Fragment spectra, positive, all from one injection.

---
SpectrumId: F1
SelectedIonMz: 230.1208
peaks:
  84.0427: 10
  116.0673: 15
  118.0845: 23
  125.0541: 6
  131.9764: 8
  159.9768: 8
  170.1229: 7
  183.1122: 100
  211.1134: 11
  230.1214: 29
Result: Ion C10H17N2O4+, likely [M+H]+ of C10H16N2O4; structure open. The selected precursor is its M+1 isotope peak. It comes off at 93 s.

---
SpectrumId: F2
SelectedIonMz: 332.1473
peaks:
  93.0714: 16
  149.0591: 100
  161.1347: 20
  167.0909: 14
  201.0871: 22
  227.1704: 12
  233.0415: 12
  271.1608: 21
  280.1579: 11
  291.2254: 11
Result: Tentative composition C18H22NO5+. A better scan would help confirm this. It comes off at 68 s.

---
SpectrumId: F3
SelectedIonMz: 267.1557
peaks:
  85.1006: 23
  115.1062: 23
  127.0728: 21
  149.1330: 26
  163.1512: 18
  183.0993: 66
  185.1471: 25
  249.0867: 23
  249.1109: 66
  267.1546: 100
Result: By mass alone: 85.1006 C6H13+. Formula: undetermined. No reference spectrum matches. It comes off at 93 s.

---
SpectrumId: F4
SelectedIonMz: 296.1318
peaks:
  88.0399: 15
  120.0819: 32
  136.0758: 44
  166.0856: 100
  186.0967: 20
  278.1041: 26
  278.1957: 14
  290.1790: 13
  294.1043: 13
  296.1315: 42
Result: Tentatively Glutamylphenylalanine, NC(CCC(=O)NC(Cc1ccccc1)C(=O)O)C(=O)O or a related isomer (C14H18N2O5, [M+H]+). The selected precursor is its M+1 isotope peak. It comes off at 115 s.

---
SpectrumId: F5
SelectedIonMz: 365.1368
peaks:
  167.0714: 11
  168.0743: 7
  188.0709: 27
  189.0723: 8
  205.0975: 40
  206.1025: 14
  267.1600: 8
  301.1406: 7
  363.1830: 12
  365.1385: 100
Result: Tentative composition C20H22NaO5+. This ion alone may not settle the call. It comes off at 85 s.

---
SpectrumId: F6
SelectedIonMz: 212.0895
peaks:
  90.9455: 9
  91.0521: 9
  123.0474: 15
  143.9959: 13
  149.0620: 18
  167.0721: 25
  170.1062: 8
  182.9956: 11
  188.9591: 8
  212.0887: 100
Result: Tentative composition C8H15NNaO4+. A better scan would help confirm this. It comes off at 113 s.

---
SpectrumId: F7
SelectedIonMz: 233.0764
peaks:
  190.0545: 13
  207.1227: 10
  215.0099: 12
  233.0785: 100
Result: Tentative composition C11H14NaO4+. A better scan would help confirm this. It comes off at 104 s.

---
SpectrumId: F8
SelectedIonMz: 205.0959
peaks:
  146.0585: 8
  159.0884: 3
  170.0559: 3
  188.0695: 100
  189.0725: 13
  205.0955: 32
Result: [M+H]+ of C11H12N2O2, probably Tryptophan, NC(Cc1c[nH]c2ccccc12)C(=O)O. Likely class: Indoles and derivatives. It comes off at 80 s.
Assigned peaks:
  205.0955 = C11H13N2O2+ (precursor)
  188.0695 = C11H10NO2+
  146.0585 = C9H8NO+
Ranked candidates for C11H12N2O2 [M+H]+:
  83% Tryptophan, NC(Cc1c[nH]c2ccccc12)C(=O)O
  17% other

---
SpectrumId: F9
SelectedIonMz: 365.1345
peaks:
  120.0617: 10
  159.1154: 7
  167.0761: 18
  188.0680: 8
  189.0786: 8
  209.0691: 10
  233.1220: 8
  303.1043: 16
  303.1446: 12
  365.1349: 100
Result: Tentative composition C20H22NaO5+. This ion alone may not settle the call. It comes off at 50 s.

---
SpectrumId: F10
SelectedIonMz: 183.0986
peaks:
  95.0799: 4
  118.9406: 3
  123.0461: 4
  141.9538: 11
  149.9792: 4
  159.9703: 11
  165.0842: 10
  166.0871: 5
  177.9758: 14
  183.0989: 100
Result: Tentative composition C6H11N6O+. A better scan would help confirm this. It comes off at 82 s.

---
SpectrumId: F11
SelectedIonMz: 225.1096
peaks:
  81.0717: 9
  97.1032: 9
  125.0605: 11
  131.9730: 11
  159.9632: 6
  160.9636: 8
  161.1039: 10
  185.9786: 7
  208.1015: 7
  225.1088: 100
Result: Tentative composition C10H18NaO4+. A better scan would help confirm this. It comes off at 97 s.

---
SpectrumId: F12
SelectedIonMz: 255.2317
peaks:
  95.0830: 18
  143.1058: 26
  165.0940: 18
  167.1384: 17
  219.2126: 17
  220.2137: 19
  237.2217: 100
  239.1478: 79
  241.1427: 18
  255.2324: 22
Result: Ion C16H31O2+, likely [M+H]+ of C16H30O2; structure open. Much of the strong signal is not assigned to this ion. It comes off at 105 s.

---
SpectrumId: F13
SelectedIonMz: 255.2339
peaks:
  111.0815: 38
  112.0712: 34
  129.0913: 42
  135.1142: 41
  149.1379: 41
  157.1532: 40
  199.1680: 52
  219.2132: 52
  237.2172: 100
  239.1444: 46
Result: Mass differences fit 2 H2O to 219.2132. By mass alone: 111.0815 C7H11O+. Formula: undetermined. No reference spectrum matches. It comes off at 85 s.

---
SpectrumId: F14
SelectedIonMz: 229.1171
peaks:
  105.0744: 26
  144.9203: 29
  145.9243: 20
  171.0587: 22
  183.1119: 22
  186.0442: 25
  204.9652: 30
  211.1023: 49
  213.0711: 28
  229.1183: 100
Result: Ion formula C10H17N2O4+; adduct and structure open. A better scan would help confirm this. It comes off at 49 s.

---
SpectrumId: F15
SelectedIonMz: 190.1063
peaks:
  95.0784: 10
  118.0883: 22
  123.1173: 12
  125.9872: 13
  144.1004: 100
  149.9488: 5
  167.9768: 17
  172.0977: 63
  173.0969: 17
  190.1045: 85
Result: Mass differences fit CH2O2 to 144.1004. Tentative formulas, best first: C8H16NO4+ (40% of fragment height). If right, neutral C8H15NO4, [M+H]+. If C8H16NO4+: main product ions: 172.0977 C8H14NO3+, 144.1004 C7H14NO2+. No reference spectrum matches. It comes off at 114 s.

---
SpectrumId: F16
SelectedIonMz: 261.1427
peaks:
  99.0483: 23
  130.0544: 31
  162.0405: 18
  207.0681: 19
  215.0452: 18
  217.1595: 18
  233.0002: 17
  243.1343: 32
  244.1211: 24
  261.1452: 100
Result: Ion formula C11H21N2O5+; adduct and structure open. A better scan would help confirm this. Much of the strong signal is not assigned to this ion. It comes off at 57 s.

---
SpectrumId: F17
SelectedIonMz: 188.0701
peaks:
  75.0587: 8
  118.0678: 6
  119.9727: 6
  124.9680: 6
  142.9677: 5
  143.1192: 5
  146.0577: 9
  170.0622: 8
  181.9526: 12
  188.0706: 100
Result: Tentative composition C11H10NO2+. It comes off at 47 s.

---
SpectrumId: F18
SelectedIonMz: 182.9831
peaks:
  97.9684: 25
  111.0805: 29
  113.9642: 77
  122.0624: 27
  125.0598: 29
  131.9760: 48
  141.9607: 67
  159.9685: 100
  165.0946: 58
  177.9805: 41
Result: Likely inorganic or metal-containing ion. It comes off at 49 s.

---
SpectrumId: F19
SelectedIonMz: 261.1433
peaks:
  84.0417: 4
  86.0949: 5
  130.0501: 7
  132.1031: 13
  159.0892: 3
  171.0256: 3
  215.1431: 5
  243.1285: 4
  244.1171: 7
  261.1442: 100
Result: Ion formula C11H21N2O5+; adduct and structure open. It comes off at 91 s.

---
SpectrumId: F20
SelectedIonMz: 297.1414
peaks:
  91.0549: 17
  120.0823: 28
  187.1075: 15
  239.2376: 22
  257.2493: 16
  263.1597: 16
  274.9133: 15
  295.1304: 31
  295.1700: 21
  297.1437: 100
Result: By mass alone: 91.0549 C7H7+. Often a marker: 91.0549 (benzyl or tropylium); isomers are possible. Formula: undetermined. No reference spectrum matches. It comes off at 111 s.

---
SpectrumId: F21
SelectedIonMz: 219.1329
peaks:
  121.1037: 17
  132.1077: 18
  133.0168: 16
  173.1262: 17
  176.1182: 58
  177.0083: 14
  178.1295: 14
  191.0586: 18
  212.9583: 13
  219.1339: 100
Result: Ion formula C9H19N2O4+; adduct and structure open. A better scan would help confirm this. It comes off at 47 s.

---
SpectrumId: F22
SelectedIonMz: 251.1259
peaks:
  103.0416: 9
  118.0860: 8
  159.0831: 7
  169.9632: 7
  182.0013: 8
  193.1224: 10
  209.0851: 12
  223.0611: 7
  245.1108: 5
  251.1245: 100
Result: Tentative composition C12H20NaO4+. A better scan would help confirm this. It comes off at 111 s.

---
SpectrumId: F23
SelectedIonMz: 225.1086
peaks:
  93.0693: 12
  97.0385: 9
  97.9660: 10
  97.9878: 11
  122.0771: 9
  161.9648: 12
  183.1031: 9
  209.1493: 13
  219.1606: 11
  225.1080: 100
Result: Tentative composition C10H18NaO4+. A better scan would help confirm this. It comes off at 66 s.

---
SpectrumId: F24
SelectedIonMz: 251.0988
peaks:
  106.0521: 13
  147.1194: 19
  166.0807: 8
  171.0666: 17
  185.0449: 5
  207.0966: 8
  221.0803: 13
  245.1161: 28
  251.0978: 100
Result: Tentative composition C10H16N2NaO4+. A better scan would help confirm this. It comes off at 94 s.

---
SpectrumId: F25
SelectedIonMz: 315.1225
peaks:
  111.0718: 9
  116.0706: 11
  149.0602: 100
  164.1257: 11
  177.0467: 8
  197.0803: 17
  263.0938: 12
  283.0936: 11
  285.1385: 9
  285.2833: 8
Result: Ion C18H19O5+, likely [M+H]+ of C18H18O5; structure open. It comes off at 108 s.
Assigned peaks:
  197.0803 = C10H13O4+
  149.0602 = C9H9O2+

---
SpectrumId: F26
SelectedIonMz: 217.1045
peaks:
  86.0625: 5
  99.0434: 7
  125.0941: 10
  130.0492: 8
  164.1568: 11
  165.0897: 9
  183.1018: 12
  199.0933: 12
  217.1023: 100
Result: Tentative composition C6H13N6O3+. A better scan would help confirm this. It comes off at 57 s.

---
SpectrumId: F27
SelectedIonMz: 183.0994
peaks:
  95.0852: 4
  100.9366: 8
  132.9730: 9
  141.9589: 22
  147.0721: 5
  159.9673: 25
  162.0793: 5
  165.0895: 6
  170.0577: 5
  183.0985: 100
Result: Likely inorganic or metal-containing ion. A better scan would help confirm this. It comes off at 51 s.

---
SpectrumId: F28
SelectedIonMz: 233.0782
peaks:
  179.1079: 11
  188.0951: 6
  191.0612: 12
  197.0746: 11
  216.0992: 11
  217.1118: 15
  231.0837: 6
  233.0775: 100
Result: Tentative composition C11H14NaO4+. A better scan would help confirm this. It comes off at 63 s.

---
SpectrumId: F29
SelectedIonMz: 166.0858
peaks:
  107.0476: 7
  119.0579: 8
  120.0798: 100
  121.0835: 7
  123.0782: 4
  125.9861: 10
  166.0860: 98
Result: Tentatively Phenylalanine, NC(Cc1ccccc1)C(=O)O (C9H11NO2, [M+H]+). A better scan would help confirm this. It comes off at 47 s.
Assigned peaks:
  166.0860 = C9H12NO2+ (precursor)
  120.0798 = C8H10N+
Ranked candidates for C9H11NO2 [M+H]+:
  69% Phenylalanine, NC(Cc1ccccc1)C(=O)O
  31% other

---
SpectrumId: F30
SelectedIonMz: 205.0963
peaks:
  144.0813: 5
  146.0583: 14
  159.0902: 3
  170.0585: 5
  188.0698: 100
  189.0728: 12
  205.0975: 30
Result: [M+H]+ of C11H12N2O2, probably Tryptophan, NC(Cc1c[nH]c2ccccc12)C(=O)O. It comes off at 47 s.
Assigned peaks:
  205.0975 = C11H13N2O2+ (precursor)
  188.0698 = C11H10NO2+
  170.0585 = C11H8NO+
  144.0813 = C10H10N+
Ranked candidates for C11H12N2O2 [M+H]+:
  83% Tryptophan, NC(Cc1c[nH]c2ccccc12)C(=O)O
  17% other

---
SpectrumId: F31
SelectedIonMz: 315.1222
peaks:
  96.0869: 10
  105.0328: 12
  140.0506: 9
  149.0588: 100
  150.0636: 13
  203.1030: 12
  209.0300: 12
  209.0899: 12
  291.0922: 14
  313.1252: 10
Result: Tentatively Diethylene glycol dibenzoate, O=C(OCCOCCOC(=O)c1ccccc1)c1ccccc1 (C18H18O5, [M+H]+). It comes off at 59 s.
Assigned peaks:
  149.0588 = C9H9O2+
  105.0328 = C7H5O+
Ranked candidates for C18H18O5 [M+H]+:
  56% Diethylene glycol dibenzoate, O=C(OCCOCCOC(=O)c1ccccc1)c1ccccc1
  44% other

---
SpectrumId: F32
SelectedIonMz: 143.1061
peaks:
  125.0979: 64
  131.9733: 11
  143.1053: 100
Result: Tentative composition C8H15O2+. A better scan would help confirm this. It comes off at 58 s.

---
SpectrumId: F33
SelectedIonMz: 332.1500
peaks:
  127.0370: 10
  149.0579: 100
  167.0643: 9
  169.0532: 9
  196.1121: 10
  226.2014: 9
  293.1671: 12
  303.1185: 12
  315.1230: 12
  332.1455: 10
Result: Tentative composition C18H22NO5+. Much of the strong signal is not assigned to this ion. It comes off at 99 s.

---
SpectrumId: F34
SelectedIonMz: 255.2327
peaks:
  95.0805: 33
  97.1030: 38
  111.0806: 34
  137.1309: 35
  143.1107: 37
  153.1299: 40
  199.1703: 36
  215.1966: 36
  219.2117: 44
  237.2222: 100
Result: Ion C16H31O2+, likely [M+H]+ of C16H30O2; structure open. Much of the strong signal is not assigned to this ion. It comes off at 59 s.

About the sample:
Sample origin: Homo sapiens
Mass spectrometer: maXis
Preparation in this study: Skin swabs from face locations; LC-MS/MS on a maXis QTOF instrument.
Material: facial skin swab
Time: day 1, 8 hours after first use
Treatment: Colgate facial cleanser
Study: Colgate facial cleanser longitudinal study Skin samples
